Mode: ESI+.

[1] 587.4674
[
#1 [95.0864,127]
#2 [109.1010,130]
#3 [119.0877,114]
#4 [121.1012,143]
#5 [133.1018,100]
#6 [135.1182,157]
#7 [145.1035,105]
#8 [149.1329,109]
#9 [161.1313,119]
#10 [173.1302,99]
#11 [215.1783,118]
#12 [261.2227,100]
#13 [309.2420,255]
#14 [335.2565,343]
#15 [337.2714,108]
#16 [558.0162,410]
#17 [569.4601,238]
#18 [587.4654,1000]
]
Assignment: The ion is C37H63O5+. A better scan would help confirm this. tR 10.1 min.

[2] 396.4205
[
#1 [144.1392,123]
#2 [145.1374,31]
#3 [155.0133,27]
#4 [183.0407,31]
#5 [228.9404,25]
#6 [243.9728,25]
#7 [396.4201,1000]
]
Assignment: Ion formula probably C26H54NO+. tR 10.9 min.

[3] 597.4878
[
#1 [79.0546,114] <C6H7+>
#2 [81.0715,91]
#3 [93.0721,86]
#4 [95.0865,232] <C7H11+>
#5 [105.0693,96] <C8H9+>
#6 [109.1007,146] <C8H13+>
#7 [121.1020,185] <C9H13+>
#8 [123.1152,111]
#9 [133.1033,121]
#10 [135.1154,232]
#11 [137.1332,89] <C10H17+>
#12 [147.1157,76]
#13 [161.1332,141] <C12H17+>
#14 [163.1480,137] <C12H19+>
#15 [261.2216,111] <C18H29O+>
#16 [263.2365,105] <C18H31O+>
#17 [595.4772,88]
#18 [597.4888,1000] <C39H65O4+ (precursor)>
]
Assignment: Ion formula probably C39H65O4+. tR 10.0 min.

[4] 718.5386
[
#1 [95.0856,47] <C7H11+>
#2 [109.1013,38]
#3 [123.1177,45] <C9H15+>
#4 [148.9977,407]
#5 [167.0086,41]
#6 [183.0430,60]
#7 [239.2367,38]
#8 [263.2384,90] <C18H31O+>
#9 [313.2760,46]
#10 [337.2751,41] <C21H37O3+>
#11 [467.2514,52]
#12 [536.5057,48] <C34H66NO3+ (C5H11O5P lost)>
#13 [575.5043,1000] <C37H67O4+ (C2H10NO4P lost)>
#14 [576.5077,363]
#15 [577.5114,80]
#16 [595.4708,78] <C32H68O7P+ (C7H9NO lost)>
#17 [597.4875,575] <C32H70O7P+ (C7H7NO lost)>
#18 [598.4866,41] <C38H64NO4+ (CH13O4P lost)>
]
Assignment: Tentatively 1-palmitoyl-2-linoleoyl-glycero-3-phosphoethanol, CCCCCC=CCC=CCCCCCCCC(=O)OC(COC(=O)CCCCCCCCCCCCCCC)COP(=O)(O)OCC or a related isomer (C39H73O8P, [M+NH4]+). Class: Glycerophospholipids. tR 10.4 min.
Ranked candidates for C39H73O8P [M+NH4]+: 1-palmitoyl-2-linoleoyl-glycero-3-phosphoethanol, CCCCCC=CCC=CCCCCCCCC(=O)OC(COC(=O)CCCCCCCCCCCCCCC)COP(=O)(O)OCC (69%); CCCCCC=CCC=CCCCCCCCC(=O)OCC(COP(=O)(O)OCC)OC(=O)CCCCCCCCCCCCCCC (8%); other (23%)

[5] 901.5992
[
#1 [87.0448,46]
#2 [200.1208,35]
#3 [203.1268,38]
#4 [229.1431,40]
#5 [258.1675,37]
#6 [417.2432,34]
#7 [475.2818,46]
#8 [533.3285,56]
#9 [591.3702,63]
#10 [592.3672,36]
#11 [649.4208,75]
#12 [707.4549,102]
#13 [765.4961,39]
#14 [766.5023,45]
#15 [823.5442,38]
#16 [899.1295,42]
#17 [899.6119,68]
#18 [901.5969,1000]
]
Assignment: By mass alone: 87.0448 C4H7O2+. tR 11.2 min.

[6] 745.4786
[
#1 [148.9971,921] <C2H7NaO4P+>
#2 [263.2357,85]
#3 [465.2348,92]
#4 [467.2508,151]
#5 [573.4885,149]
#6 [575.5044,372]
#7 [576.5119,113]
#8 [597.4894,140] <C39H65O4+ (C2H6NaO4P lost)>
#9 [599.5048,146]
#10 [601.5208,291] <C39H69O4+ (C2H2NaO4P lost)>
#11 [602.5207,151]
#12 [603.5328,236] <C39H71O4+ (C2NaO4P lost)>
#13 [604.5431,83]
#14 [619.4686,486]
#15 [620.4729,209]
#16 [621.4810,125]
#17 [623.5006,215] <C39H68NaO4+ (C2H3O4P lost)>
#18 [745.4771,1000] <C41H71NaO8P+ (precursor)>
]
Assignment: Likely formula C41H71O8P ([M+Na]+, ion C41H71NaO8P+). Class: Glycerophospholipids. A better scan would help confirm this. tR 10.5 min.
Ranked candidates for C41H71O8P [M+Na]+: CCC=CCC=CCC=CCCCCCCCC(=O)OC(COC(=O)CCCCCCCC=CCC=CCCCCC)COP(=O)(O)OCC (30%); other (70%)

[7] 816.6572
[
#1 [124.0868,76]
#2 [245.2308,64]
#3 [262.2548,290]
#4 [263.2391,116]
#5 [280.2626,365] <C18H34NO+>
#6 [281.2680,91]
#7 [298.2735,175] <C18H36NO2+>
#8 [356.3544,109] <C22H46NO2+>
#9 [573.4879,103]
#10 [618.5779,135]
#11 [619.5817,89] <C44H75O+ (C2H15NO9 lost)>
#12 [636.5934,1000] <C40H78NO4+ (C6H12O6 lost)>
#13 [637.5972,525]
#14 [638.6049,133]
#15 [654.6064,571] <C40H80NO5+ (C6H10O5 lost)>
#16 [655.6068,245]
#17 [814.5339,109]
#18 [815.0319,133]
]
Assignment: A weak lead: HexCer 40:1;O4, C46H89NO10, [M+H]+. tR 11.4 min.

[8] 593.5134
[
#1 [81.0703,52] <C6H9+>
#2 [95.0863,76] <C7H11+>
#3 [109.1016,102] <C8H13+>
#4 [121.1027,53]
#5 [133.1009,59] <C10H13+>
#6 [137.1348,55]
#7 [175.1511,48]
#8 [239.2387,52]
#9 [245.2234,69]
#10 [257.2444,52]
#11 [263.2350,173]
#12 [313.2744,1000] <C19H37O3+>
#13 [314.2772,238]
#14 [337.2738,716] <C21H37O3+>
#15 [338.2770,192]
#16 [467.3762,51] <C28H51O5+ (C9H18 lost)>
#17 [575.5043,250] <C37H67O4+ (H2O lost)>
#18 [576.5067,140]
]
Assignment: Ion formula probably C37H69O5+. tR 11.2 min.

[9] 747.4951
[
#1 [148.9975,1000] <C2H7NaO4P+>
#2 [167.0071,80] <C2H9NaO5P+>
#3 [263.2379,70] <C18H31O+>
#4 [467.2551,162]
#5 [573.4854,82]
#6 [575.5048,130]
#7 [576.5068,55]
#8 [599.5026,229]
#9 [600.5069,163]
#10 [601.5186,181]
#11 [602.5192,50]
#12 [619.4677,77]
#13 [621.4852,650]
#14 [622.4885,261]
#15 [623.4995,167] <C39H68NaO4+ (C2H5O4P lost)>
#16 [624.5050,51]
#17 [745.4783,161]
#18 [747.4931,687] <C41H73NaO8P+ (precursor)>
]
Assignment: Tentatively CCCCCC=CCC=CCCCCCCCC(=O)OCC(COP(=O)(O)OCC)OC(=O)CCCCCCCC=CCC=CCCCCC or a related isomer (C41H73O8P, [M+Na]+). Class: Glycerophospholipids. tR 10.6 min.
Ranked candidates for C41H73O8P [M+Na]+: CCCCCC=CCC=CCCCCCCCC(=O)OCC(COP(=O)(O)OCC)OC(=O)CCCCCCCC=CCC=CCCCCC (51%); CCCC=CCC=CCCCCCCCC(=O)OCC(COP(=O)(O)OCC)OC(=O)CCCCCCCCCC=CCC=CCCCCC (7%); CCCCC=CCC=CCCCCCCCC(=O)OCC(COP(=O)(O)OCC)OC(=O)CCCCCCCC=CCC=CCCCCCC (3%); other (39%)

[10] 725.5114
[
#1 [95.0864,56] <C7H11+>
#2 [109.1011,53] <C8H13+>
#3 [148.9975,454]
#4 [183.0414,83] <C5H12O5P+>
#5 [245.2259,46] <C18H29+>
#6 [263.2369,125] <C18H31O+>
#7 [337.2738,147] <C21H37O3+>
#8 [467.2528,49]
#9 [575.5035,147] <C37H67O4+ (C4H7O4P lost)>
#10 [576.5060,59]
#11 [597.4860,417]
#12 [598.4882,172]
#13 [599.5031,1000] <C39H67O4+ (C2H7O4P lost)>
#14 [600.5078,426]
#15 [601.5165,220] <C39H69O4+ (C2H5O4P lost)>
#16 [602.5219,77]
#17 [722.4835,48]
#18 [723.4928,374]
]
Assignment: Tentatively CCCCCC=CCC=CCCCCCCCC(=O)OCC(COP(=O)(O)OCC)OC(=O)CCCCCCCC=CCC=CCCCCC or a related isomer (C41H73O8P, [M+H]+). tR 10.6 min.
Ranked candidates for C41H73O8P [M+H]+: CCCCCC=CCC=CCCCCCCCC(=O)OCC(COP(=O)(O)OCC)OC(=O)CCCCCCCC=CCC=CCCCCC (53%); CCC=CCC=CCC=CCCCCCCCCCC(=O)OC(COC(=O)CCCCCCCC=CCCCCCC)COP(=O)(O)OCC (7%); CCCCC=CCC=CCCCCCCCC(=O)OCC(COP(=O)(O)OCC)OC(=O)CCCCCCCC=CCC=CCCCCCC (3%); other (37%)

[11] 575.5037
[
#1 [81.0710,117]
#2 [83.0862,60] <C6H11+>
#3 [93.0712,70]
#4 [95.0858,205] <C7H11+>
#5 [107.0849,90] <C8H11+>
#6 [109.1004,192] <C8H13+>
#7 [121.1020,132] <C9H13+>
#8 [123.1171,172] <C9H15+>
#9 [133.1017,120] <C10H13+>
#10 [135.1171,112] <C10H15+>
#11 [137.1308,61]
#12 [149.1309,103]
#13 [161.1332,63] <C12H17+>
#14 [239.2374,213] <C16H31O+>
#15 [261.2214,115] <C18H29O+>
#16 [263.2369,115] <C18H31O+>
#17 [573.4871,901]
#18 [575.5033,1000] <C37H67O4+ (precursor)>
]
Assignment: Ion formula probably C37H67O4+. tR 10.7 min.

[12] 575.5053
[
#1 [81.0708,124] <C6H9+>
#2 [83.0871,47]
#3 [95.0857,180] <C7H11+>
#4 [107.0854,42] <C8H11+>
#5 [109.1018,137] <C8H13+>
#6 [121.1031,33]
#7 [123.1165,78] <C9H15+>
#8 [133.0990,45]
#9 [135.1181,50]
#10 [137.1323,61] <C10H17+>
#11 [161.1315,56]
#12 [239.2373,105] <C16H31O+>
#13 [240.2418,36]
#14 [245.2268,32] <C18H29+>
#15 [263.2375,123] <C18H31O+>
#16 [572.0312,32]
#17 [573.4947,245]
#18 [575.5021,1000]
]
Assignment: Ion formula probably C37H67O4+. tR 10.1 min.

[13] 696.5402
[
#1 [95.0853,64] <C7H11+>
#2 [109.1012,47] <C8H13+>
#3 [183.0428,59]
#4 [262.2526,469] <C18H32N+>
#5 [263.2367,100] <C18H31O+>
#6 [263.2539,112]
#7 [313.2758,131] <C19H37O3+>
#8 [337.2737,67] <C21H37O3+>
#9 [516.4760,115] <C34H62NO2+ (C6H12O6 lost)>
#10 [571.4681,44]
#11 [573.4891,213] <C37H65O4+ (C3H9NO4 lost)>
#12 [574.4939,56]
#13 [575.4244,46]
#14 [575.5045,1000] <C37H67O4+ (C3H7NO4 lost)>
#15 [595.4671,59]
#16 [597.4865,51] <C39H65O4+ (CH9NO4 lost)>
#17 [599.5047,57] <C39H67O4+ (CH7NO4 lost)>
#18 [696.5379,54] <C40H74NO8+ (precursor)>
]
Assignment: Likely the lipid HexCer 34:3;O2 (C40H73NO8, [M+H]+). tR 10.0 min.

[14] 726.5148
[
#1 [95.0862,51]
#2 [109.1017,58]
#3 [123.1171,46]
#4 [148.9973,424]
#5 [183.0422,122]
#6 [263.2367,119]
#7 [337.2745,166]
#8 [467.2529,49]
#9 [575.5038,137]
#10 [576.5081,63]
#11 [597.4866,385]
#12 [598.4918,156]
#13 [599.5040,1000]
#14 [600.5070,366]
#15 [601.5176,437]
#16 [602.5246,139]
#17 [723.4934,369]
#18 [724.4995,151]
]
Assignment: Tentatively CCC=CCC=CCC=CCCCCCC(=O)OC(COC(=O)CCCCCCCCCC=CCCCCCCCC)COP(=O)(O)OCC or a related isomer (C41H73O8P, [M+H]+). The selected precursor is its M+1 isotope peak. tR 10.7 min.

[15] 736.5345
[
#1 [135.1168,16] <C10H15+>
#2 [148.9947,36]
#3 [175.1333,18] <C9H19O3+>
#4 [183.0412,15]
#5 [263.2363,17]
#6 [282.2797,60] <C18H36NO+>
#7 [300.2928,17]
#8 [337.2732,25]
#9 [536.5045,17]
#10 [554.5135,56] <C34H68NO4+ (C6H7NaO5 lost)>
#11 [555.5190,27]
#12 [572.5286,41] <C34H70NO5+ (C6H5NaO4 lost)>
#13 [597.4897,354] <C39H65O4+ (CH10NNaO5 lost)>
#14 [598.4921,102]
#15 [601.5239,16]
#16 [609.4860,39]
#17 [613.5134,19]
#18 [736.5344,1000] <C40H75NNaO9+ (precursor)>
]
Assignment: A weak lead: HexCer 34:2;O3, C40H75NO9, [M+Na]+. This ion alone may not settle the call. tR 10.0 min.

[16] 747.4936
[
#1 [148.9973,1000] <C2H7NaO4P+>
#2 [167.0074,62] <C2H9NaO5P+>
#3 [263.2338,70] <C16H32NaO+>
#4 [467.2555,108]
#5 [573.4887,252]
#6 [574.4879,76]
#7 [575.5054,170] <C37H67O4+ (C4H6NaO4P lost)>
#8 [599.5044,180]
#9 [600.5062,129]
#10 [601.5186,261]
#11 [602.5231,88]
#12 [603.5279,58]
#13 [621.4856,677]
#14 [622.4867,315]
#15 [623.5009,212] <C39H68NaO4+ (C2H5O4P lost)>
#16 [744.4575,82]
#17 [745.4778,236]
#18 [747.4943,741] <C41H73NaO8P+ (precursor)>
]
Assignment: Tentatively CCCCCC=CCC=CCCCCCCCC(=O)OCC(COP(=O)(O)OCC)OC(=O)CCCCCCCC=CCC=CCCCCC or a related isomer (C41H73O8P, [M+Na]+). tR 11.1 min.
Ranked candidates for C41H73O8P [M+Na]+: CCCCCC=CCC=CCCCCCCCC(=O)OCC(COP(=O)(O)OCC)OC(=O)CCCCCCCC=CCC=CCCCCC (50%); CCCC=CCC=CCCCCCCCC(=O)OCC(COP(=O)(O)OCC)OC(=O)CCCCCCCCCC=CCC=CCCCCC (7%); CCCCC=CCC=CCCCCCCCC(=O)OCC(COP(=O)(O)OCC)OC(=O)CCCCCCCC=CCC=CCCCCCC (3%); other (40%)

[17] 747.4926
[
#1 [148.9973,1000] <C2H7NaO4P+>
#2 [167.0066,66]
#3 [465.2361,63] <C23H39NaO6P+>
#4 [467.2513,141] <C23H41NaO6P+>
#5 [573.4866,96]
#6 [575.5031,74]
#7 [599.5038,242]
#8 [600.5087,150]
#9 [601.5180,187]
#10 [602.5217,67]
#11 [619.4673,57]
#12 [621.4856,673]
#13 [622.4888,227]
#14 [623.4966,168]
#15 [624.5040,61]
#16 [744.4604,188]
#17 [745.4747,341]
#18 [747.4937,727] <C41H73NaO8P+ (precursor)>
]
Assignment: Tentatively CCCCCC=CCC=CCCCCCCCC(=O)OCC(COP(=O)(O)OCC)OC(=O)CCCCCCCC=CCC=CCCCCC or a related isomer (C41H73O8P, [M+Na]+). Class: Glycerophospholipids. tR 11.6 min.
Ranked candidates for C41H73O8P [M+Na]+: CCCCCC=CCC=CCCCCCCCC(=O)OCC(COP(=O)(O)OCC)OC(=O)CCCCCCCC=CCC=CCCCCC (51%); CCCC=CCC=CCCCCCCCC(=O)OCC(COP(=O)(O)OCC)OC(=O)CCCCCCCCCC=CCC=CCCCCC (7%); CCCCC=CCC=CCCCCCCCC(=O)OCC(COP(=O)(O)OCC)OC(=O)CCCCCCCC=CCC=CCCCCCC (3%); other (39%)

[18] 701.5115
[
#1 [95.0858,75] <C7H11+>
#2 [109.1013,66] <C8H13+>
#3 [121.1012,53] <C9H13+>
#4 [123.1164,44] <C9H15+>
#5 [135.1166,54] <C10H15+>
#6 [183.0417,161] <C5H12O5P+>
#7 [239.2375,122] <C16H31O+>
#8 [261.2221,98] <C18H29O+>
#9 [263.2364,65] <C18H31O+>
#10 [313.2737,209] <C19H37O3+>
#11 [314.2771,44]
#12 [335.2574,61] <C21H35O3+>
#13 [337.2733,50] <C21H37O3+>
#14 [573.4880,979] <C37H65O4+ (C2H9O4P lost)>
#15 [574.4922,389]
#16 [575.5032,1000] <C37H67O4+ (C2H7O4P lost)>
#17 [576.5072,420]
#18 [577.5119,79]
]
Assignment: Tentatively 1-palmitoyl-2-linoleoyl-glycero-3-phosphoethanol, CCCCCC=CCC=CCCCCCCCC(=O)OC(COC(=O)CCCCCCCCCCCCCCC)COP(=O)(O)OCC or a related isomer (C39H73O8P, [M+H]+). Class: Glycerophospholipids. tR 10.7 min.
Ranked candidates for C39H73O8P [M+H]+: 1-palmitoyl-2-linoleoyl-glycero-3-phosphoethanol, CCCCCC=CCC=CCCCCCCCC(=O)OC(COC(=O)CCCCCCCCCCCCCCC)COP(=O)(O)OCC (54%); CCCCCC=CCC=CCCCCCCCC(=O)OCC(COP(=O)(O)OCC)OC(=O)CCCCCCCCCCCCCCC (13%); CCCCCC=CCC=CCCCCCCCC(=O)OC(COC(=O)C(C)CCCCCCCCCCCCC)COP(=O)(O)OCC (3%); other (30%)

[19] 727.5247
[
#1 [95.0848,47] <C7H11+>
#2 [121.1010,41] <C9H13+>
#3 [123.1166,47] <C9H15+>
#4 [148.9976,238]
#5 [183.0419,92] <C5H12O5P+>
#6 [245.2278,40]
#7 [263.2377,118] <C18H31O+>
#8 [265.2530,42] <C18H33O+>
#9 [337.2735,109] <C21H37O3+>
#10 [576.5072,73]
#11 [597.4874,50]
#12 [598.4865,189]
#13 [599.5026,1000] <C39H67O4+ (C2H9O4P lost)>
#14 [600.5067,408]
#15 [601.5167,343] <C39H69O4+ (C2H7O4P lost)>
#16 [602.5233,142]
#17 [724.4942,227]
#18 [725.4991,57]
]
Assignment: Tentatively CCCCCC=CCC=CCCCCCCCC(=O)OC(COC(=O)CCCCCCCC=CCCCCCCCC)COP(=O)(O)OCC or a related isomer (C41H75O8P, [M+H]+). tR 11.2 min.
Ranked candidates for C41H75O8P [M+H]+: CCCCCC=CCC=CCCCCCCCC(=O)OC(COC(=O)CCCCCCCC=CCCCCCCCC)COP(=O)(O)OCC (58%); CCCCCC=CCC=CCCCCCCCCCC(=O)OC(COC(=O)CCCCCCCC=CCCCCCC)COP(=O)(O)OCC (4%); other (38%)

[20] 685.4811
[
#1 [109.1031,61]
#2 [121.1018,62] <C9H13+>
#3 [135.1161,51] <C10H15+>
#4 [183.0406,99]
#5 [225.2229,73]
#6 [261.2276,50]
#7 [262.2540,273]
#8 [280.2633,155]
#9 [281.2632,54]
#10 [298.2750,198]
#11 [299.2593,76] <C18H35O3+>
#12 [313.2716,58]
#13 [559.4719,1000] <C36H63O4+ (C2H7O4P lost)>
#14 [560.4750,359]
#15 [561.4833,118]
#16 [664.6238,397]
#17 [665.6230,146]
#18 [683.6476,55]
]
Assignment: Ion formula probably C38H70O8P+. This ion alone may not settle the call. tR 10.3 min.

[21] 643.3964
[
#1 [148.9990,182]
#2 [387.1516,81]
#3 [461.2705,72]
#4 [495.4094,168]
#5 [496.4052,75]
#6 [517.3876,1000] <C30H54NaO5+ (C2H7O4P lost)>
#7 [518.3910,404]
#8 [519.3849,98]
#9 [521.4183,50] <C30H58NaO5+ (C2H3O4P lost)>
#10 [535.3975,53]
#11 [640.4117,71]
#12 [640.9083,69]
#13 [641.3923,57]
#14 [643.3991,607]
]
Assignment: Ion formula probably C32H61NaO9P+. tR 10.0 min.

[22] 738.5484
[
#1 [81.0701,10]
#2 [95.0856,12]
#3 [109.1037,11]
#4 [123.1191,13]
#5 [133.1017,10]
#6 [135.1192,10]
#7 [245.2275,11]
#8 [261.2209,19] <C18H29O+>
#9 [263.2362,27]
#10 [335.2590,14]
#11 [337.2665,10]
#12 [484.3271,9]
#13 [575.5027,15]
#14 [597.4891,408]
#15 [598.4910,158]
#16 [599.4969,56]
#17 [601.5188,15]
#18 [738.5496,1000] <C40H77NNaO9+ (precursor)>
]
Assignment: Ion formula probably C40H77NNaO9+. This ion alone may not settle the call. tR 10.1 min.

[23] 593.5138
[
#1 [81.0701,30]
#2 [95.0865,89] <C7H11+>
#3 [109.1016,103] <C8H13+>
#4 [123.1169,63] <C9H15+>
#5 [133.1020,30]
#6 [137.1329,29]
#7 [147.1173,35]
#8 [239.2386,51] <C16H31O+>
#9 [245.2263,71] <C18H29+>
#10 [246.2288,37]
#11 [257.2453,42]
#12 [263.2375,119] <C18H31O+>
#13 [313.2734,1000] <C19H37O3+>
#14 [314.2761,200]
#15 [337.2746,784] <C21H37O3+>
#16 [338.2773,172]
#17 [575.5050,194] <C37H67O4+ (H2O lost)>
#18 [576.5092,99]
]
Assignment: Ion formula probably C37H69O5+. tR 10.6 min.

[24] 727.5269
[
#1 [95.0858,57] <C7H11+>
#2 [109.1017,55] <C8H13+>
#3 [123.1169,43] <C9H15+>
#4 [135.1175,39]
#5 [148.9979,150]
#6 [183.0424,97] <C5H12O5P+>
#7 [263.2374,142] <C18H31O+>
#8 [337.2740,158] <C21H37O3+>
#9 [339.2899,40] <C21H39O3+>
#10 [576.5073,56]
#11 [598.4892,155]
#12 [599.5041,1000] <C39H67O4+ (C2H9O4P lost)>
#13 [600.5067,413]
#14 [601.5172,379] <C39H69O4+ (C2H7O4P lost)>
#15 [602.5225,151]
#16 [603.5271,45]
#17 [724.4967,152]
#18 [725.5012,39]
]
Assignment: Tentatively CCCCCC=CCC=CCCCCCCCC(=O)OC(COC(=O)CCCCCCCC=CCCCCCCCC)COP(=O)(O)OCC or a related isomer (C41H75O8P, [M+H]+). tR 10.7 min.
Ranked candidates for C41H75O8P [M+H]+: CCCCCC=CCC=CCCCCCCCC(=O)OC(COC(=O)CCCCCCCC=CCCCCCCCC)COP(=O)(O)OCC (58%); CCCCCC=CCC=CCCCCCCCCCC(=O)OC(COC(=O)CCCCCCCC=CCCCCCC)COP(=O)(O)OCC (4%); other (38%)

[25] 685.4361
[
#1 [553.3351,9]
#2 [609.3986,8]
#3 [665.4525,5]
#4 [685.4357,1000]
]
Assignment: Ion formula probably C42H63NaO4P+. This ion alone may not settle the call. tR 11.8 min.

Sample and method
Source given for the study: food metagenome
MS platform: maXis
Preparation in this study: Global FoodOmics ethanol extraction; C18 reversed-phase UHPLC; Bruker maXis Impact QTOF, positive polarity data-dependent LC-MS/MS.
Method: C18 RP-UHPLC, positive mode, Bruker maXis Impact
Setting: food
Food type: Orange_peel
Extract: ethanol
Material: blood orange peel
Study: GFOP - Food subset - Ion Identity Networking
